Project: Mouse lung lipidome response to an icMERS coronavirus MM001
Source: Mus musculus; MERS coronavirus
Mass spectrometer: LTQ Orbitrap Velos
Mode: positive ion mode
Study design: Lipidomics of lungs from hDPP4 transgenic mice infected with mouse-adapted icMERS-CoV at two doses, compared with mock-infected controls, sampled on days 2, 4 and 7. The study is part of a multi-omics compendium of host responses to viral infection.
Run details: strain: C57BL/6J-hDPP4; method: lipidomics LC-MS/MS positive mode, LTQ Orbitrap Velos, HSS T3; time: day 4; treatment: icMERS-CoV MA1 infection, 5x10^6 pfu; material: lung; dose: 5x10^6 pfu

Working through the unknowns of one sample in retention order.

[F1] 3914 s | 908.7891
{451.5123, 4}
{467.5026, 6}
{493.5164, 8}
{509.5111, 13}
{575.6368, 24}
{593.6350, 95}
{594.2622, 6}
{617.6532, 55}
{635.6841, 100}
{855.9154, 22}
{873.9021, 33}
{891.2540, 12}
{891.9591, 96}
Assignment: Tentative composition C55H106NO8+. A better scan would help confirm this.

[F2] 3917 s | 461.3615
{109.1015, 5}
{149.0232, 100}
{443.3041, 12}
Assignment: Likely formula C29H48O4 ([M+H]+, ion C29H49O4+). Likely class: Benzene and substituted derivatives.
Annotated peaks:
  109.1015: C8H13+
  149.0232: C8H5O3+
Chance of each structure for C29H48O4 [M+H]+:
  0.19 1-O-decyl 2-O-undecyl benzene-1,2-dicarboxylate, CCCCCCCCCCCOC(=O)c1ccccc1C(=O)OCCCCCCCCCC
  0.07 2-henicosoxycarbonylbenzoic acid, CCCCCCCCCCCCCCCCCCCCCOC(=O)c1ccccc1C(=O)O
  0.03 1-O-decyl 2-O-(9-methyldecyl) benzene-1,2-dicarboxylate, CCCCCCCCCCOC(=O)c1ccccc1C(=O)OCCCCCCCCC(C)C
  0.71 other

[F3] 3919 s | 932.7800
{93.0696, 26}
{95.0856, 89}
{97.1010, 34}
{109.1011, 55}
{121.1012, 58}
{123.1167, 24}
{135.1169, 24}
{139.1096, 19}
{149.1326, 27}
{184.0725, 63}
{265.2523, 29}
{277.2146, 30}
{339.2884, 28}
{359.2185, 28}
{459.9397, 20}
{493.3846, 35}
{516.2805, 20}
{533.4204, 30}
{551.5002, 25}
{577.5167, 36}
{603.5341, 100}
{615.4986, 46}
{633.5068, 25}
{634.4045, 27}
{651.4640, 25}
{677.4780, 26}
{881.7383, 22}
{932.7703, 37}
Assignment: Fragments with one fitting formula: 149.1326 C11H17+, 135.1169 C10H15+, 123.1167 C9H15+, 121.1012 C9H13+, 109.1011 C8H13+, 97.1010 C7H13+, 95.0856 C7H11+, 93.0696 C7H9+.

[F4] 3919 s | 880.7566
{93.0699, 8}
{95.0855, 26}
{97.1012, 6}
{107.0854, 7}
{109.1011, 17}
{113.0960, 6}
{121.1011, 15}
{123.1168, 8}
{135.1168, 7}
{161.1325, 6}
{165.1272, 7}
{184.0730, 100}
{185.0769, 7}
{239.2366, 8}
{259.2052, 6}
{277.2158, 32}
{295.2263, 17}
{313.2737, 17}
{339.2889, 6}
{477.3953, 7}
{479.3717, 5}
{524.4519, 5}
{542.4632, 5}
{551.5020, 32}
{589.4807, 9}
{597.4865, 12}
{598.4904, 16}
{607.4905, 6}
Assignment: Fragments with one fitting formula: 161.1325 C12H17+, 135.1168 C10H15+, 123.1168 C9H15+, 121.1011 C9H13+, 109.1011 C8H13+, 107.0854 C8H11+, 97.1012 C7H13+, 95.0855 C7H11+, 93.0699 C7H9+.

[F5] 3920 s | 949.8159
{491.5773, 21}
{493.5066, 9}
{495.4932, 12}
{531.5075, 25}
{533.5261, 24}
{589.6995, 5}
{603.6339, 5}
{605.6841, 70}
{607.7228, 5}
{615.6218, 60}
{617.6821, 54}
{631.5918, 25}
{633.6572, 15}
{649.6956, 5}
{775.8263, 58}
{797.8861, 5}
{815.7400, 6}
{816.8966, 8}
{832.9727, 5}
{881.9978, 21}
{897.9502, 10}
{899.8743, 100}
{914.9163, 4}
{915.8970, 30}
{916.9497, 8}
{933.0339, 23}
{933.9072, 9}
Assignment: Tentative composition C62H109O6+. A better scan would help confirm this. Some main peaks are unassigned, so the spectrum may be mixed.

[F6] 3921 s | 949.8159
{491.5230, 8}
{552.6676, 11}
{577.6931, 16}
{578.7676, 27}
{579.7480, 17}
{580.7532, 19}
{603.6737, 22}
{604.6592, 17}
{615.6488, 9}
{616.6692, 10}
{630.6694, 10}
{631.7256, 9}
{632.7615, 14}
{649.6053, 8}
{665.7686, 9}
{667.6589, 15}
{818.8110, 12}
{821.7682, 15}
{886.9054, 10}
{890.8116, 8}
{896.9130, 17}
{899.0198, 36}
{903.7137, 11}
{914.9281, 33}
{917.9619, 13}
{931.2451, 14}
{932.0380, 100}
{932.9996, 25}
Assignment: Tentative composition C62H109O6+. A better scan would help confirm this.

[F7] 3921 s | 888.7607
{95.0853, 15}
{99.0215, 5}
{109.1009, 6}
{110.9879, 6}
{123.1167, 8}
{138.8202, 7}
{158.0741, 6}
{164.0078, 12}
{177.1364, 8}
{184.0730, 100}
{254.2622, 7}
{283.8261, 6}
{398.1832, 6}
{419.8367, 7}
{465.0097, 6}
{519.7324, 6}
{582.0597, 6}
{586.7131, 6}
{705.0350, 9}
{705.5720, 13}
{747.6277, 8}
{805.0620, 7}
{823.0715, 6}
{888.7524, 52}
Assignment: Fragments with one fitting formula: 123.1167 C9H15+, 109.1009 C8H13+, 95.0853 C7H11+.

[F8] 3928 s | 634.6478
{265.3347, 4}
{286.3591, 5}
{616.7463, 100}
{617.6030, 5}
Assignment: The ion is C42H84NO2+. A better scan would help confirm this. Some main peaks are unassigned, so the spectrum may be mixed.

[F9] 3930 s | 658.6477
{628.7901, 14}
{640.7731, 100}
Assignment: The ion is C44H84NO2+. A better scan would help confirm this. Some main peaks are unassigned, so the spectrum may be mixed.

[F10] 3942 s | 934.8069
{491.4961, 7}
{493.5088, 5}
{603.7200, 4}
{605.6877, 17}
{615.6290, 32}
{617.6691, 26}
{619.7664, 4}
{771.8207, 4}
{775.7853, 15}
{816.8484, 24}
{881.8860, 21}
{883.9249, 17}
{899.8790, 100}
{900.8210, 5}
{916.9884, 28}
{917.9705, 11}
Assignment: Tentative composition C57H108NO8+. A better scan would help confirm this. Some main peaks are unassigned, so the spectrum may be mixed.

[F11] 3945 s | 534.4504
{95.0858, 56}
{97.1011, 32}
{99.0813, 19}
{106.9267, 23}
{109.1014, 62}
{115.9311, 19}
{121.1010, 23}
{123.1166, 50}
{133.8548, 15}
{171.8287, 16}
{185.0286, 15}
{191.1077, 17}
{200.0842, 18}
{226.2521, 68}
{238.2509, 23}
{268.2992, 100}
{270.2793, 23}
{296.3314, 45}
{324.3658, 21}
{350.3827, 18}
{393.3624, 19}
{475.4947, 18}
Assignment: Ranked ion formulas (unconfirmed): C33H60NO4+ (score 0.73, explains 76%). Assuming C33H60NO4+: fragments: 296.3314 C20H42N+, 270.2793 C17H36NO+, 268.2992 C18H38N+, 238.2509 C16H32N+, 226.2521 C15H32N+, 191.1077 C12H15O2+, 123.1166 C9H15+, 121.1010 C9H13+, 109.1014 C8H13+, 99.0813 C6H11O+, 97.1011 C7H13+, 95.0858 C7H11+.

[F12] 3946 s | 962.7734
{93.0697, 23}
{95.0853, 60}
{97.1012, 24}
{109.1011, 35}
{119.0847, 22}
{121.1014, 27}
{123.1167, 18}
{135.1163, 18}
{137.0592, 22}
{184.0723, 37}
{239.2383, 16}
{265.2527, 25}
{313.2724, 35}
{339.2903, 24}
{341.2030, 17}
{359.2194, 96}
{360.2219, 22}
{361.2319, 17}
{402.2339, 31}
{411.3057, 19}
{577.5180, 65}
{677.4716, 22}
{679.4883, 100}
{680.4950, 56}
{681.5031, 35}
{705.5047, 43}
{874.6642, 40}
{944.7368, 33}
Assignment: Fragments with one fitting formula: 135.1163 C10H15+, 123.1167 C9H15+, 121.1014 C9H13+, 109.1011 C8H13+, 97.1012 C7H13+, 95.0853 C7H11+, 93.0697 C7H9+.

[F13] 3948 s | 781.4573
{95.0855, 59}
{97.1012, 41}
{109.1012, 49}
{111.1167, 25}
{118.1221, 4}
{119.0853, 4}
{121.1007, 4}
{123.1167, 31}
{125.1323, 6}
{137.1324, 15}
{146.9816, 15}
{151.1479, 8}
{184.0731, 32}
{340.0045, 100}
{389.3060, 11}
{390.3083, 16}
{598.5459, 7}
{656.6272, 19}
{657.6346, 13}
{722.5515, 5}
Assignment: Fragments with one fitting formula: 151.1479 C11H19+, 137.1324 C10H17+, 125.1323 C9H17+, 123.1167 C9H15+, 111.1167 C8H15+, 109.1012 C8H13+, 97.1012 C7H13+, 95.0855 C7H11+.

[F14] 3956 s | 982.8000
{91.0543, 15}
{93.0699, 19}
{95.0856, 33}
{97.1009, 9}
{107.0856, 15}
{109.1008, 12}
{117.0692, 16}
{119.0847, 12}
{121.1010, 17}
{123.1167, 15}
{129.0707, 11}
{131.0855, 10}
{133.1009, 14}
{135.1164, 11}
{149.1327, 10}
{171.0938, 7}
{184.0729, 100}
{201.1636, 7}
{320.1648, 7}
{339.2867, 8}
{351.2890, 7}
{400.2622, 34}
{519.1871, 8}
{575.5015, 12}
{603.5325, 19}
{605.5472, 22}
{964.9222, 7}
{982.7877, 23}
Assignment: Fragments with one fitting formula: 149.1327 C11H17+, 135.1164 C10H15+, 133.1009 C10H13+, 131.0855 C10H11+, 129.0707 C10H9+, 123.1167 C9H15+, 121.1010 C9H13+, 109.1008 C8H13+, 107.0856 C8H11+, 97.1009 C7H13+, 95.0856 C7H11+, 93.0699 C7H9+, 91.0543 C7H7+.

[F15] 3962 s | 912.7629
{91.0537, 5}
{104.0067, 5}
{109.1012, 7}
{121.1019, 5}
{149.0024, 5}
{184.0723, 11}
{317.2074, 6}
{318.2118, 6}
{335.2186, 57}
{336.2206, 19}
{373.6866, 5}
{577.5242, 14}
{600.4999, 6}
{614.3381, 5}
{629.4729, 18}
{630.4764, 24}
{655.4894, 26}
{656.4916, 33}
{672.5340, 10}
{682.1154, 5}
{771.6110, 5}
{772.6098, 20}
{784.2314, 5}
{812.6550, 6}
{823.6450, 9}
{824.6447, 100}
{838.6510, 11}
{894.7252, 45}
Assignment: Fragments with one fitting formula: 121.1019 C9H13+, 109.1012 C8H13+, 91.0537 C7H7+.

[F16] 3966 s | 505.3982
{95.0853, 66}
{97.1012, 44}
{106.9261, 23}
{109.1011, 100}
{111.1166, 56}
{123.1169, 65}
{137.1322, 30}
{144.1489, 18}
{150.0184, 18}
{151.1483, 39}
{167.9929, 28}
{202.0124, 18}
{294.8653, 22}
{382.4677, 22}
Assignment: Ranked ion formulas (unconfirmed): C30H53N2O4+ (score 0.62, explains 72%). Top candidate: [M+H]+ of C30H52N2O4. Assuming C30H53N2O4+: assigned ions: 151.1483 C11H19+, 150.0184 C7H4NO3+, 137.1322 C10H17+, 123.1169 C9H15+, 111.1166 C8H15+, 109.1011 C8H13+, 97.1012 C7H13+, 95.0853 C7H11+.

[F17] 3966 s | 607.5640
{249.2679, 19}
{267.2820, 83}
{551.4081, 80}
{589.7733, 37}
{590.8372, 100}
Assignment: The ion is C39H75O4+. A better scan would help confirm this.

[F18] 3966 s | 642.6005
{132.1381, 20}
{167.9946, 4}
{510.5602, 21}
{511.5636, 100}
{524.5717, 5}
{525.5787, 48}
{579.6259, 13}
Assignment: Tentative composition C39H80NO5+.

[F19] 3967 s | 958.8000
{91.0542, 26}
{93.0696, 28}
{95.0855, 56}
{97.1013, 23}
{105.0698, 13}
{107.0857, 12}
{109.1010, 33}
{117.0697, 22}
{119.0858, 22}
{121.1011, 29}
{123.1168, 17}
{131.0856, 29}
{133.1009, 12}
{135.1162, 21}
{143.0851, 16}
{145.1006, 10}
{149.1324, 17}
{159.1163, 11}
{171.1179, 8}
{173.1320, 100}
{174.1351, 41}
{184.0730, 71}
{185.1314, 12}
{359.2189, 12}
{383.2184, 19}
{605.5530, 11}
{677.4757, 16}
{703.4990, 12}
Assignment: Fragments with one fitting formula: 171.1179 C13H15+, 159.1163 C12H15+, 149.1324 C11H17+, 145.1006 C11H13+, 143.0851 C11H11+, 133.1009 C10H13+, 131.0856 C10H11+, 123.1168 C9H15+, 121.1011 C9H13+, 119.0858 C9H11+, 117.0697 C9H9+, 109.1010 C8H13+, 107.0857 C8H11+, 105.0698 C8H9+, 97.1013 C7H13+, 95.0855 C7H11+, 93.0696 C7H9+, 91.0542 C7H7+.
